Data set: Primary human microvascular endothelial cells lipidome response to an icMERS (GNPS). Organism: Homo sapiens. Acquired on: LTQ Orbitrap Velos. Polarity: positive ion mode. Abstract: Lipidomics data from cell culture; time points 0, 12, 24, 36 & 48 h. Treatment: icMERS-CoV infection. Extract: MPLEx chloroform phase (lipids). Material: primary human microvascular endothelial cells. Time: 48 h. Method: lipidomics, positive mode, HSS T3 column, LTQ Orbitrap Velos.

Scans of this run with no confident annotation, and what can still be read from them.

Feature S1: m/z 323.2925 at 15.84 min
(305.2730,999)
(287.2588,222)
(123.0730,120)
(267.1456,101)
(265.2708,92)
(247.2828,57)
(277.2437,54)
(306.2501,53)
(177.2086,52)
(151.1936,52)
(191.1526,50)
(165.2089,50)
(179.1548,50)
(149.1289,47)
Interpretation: Composition C21H39O2+; not identified further. A better scan would help confirm this. Some main peaks are unassigned, so the spectrum may be mixed.

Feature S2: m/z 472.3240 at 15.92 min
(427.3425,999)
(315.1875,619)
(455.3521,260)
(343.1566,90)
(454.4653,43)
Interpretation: Best ion formula, uncertain: C25H46NO7+. A better scan would help confirm this. Some main peaks are unassigned, so the spectrum may be mixed.

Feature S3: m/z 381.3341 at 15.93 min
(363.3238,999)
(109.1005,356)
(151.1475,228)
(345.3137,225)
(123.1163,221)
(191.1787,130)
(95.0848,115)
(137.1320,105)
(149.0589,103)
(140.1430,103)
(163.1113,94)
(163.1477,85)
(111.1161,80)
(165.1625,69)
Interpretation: Likely formula C24H44O3 ([M+H]+, ion C24H45O3+). (p = 0.80).
Peak assignments: 95.0848 C7H11+; 109.1005 C8H13+; 111.1161 C8H15+; 123.1163 C9H15+; 137.1320 C10H17+; 151.1475 C11H19+; 163.1113 C11H15O+; 163.1477 C12H19+; 165.1625 C12H21+; 191.1787 C14H23+ loss of C10H22O3; 345.3137 C24H41O+ loss of 2 H2O; 363.3238 C24H43O2+ loss of H2O
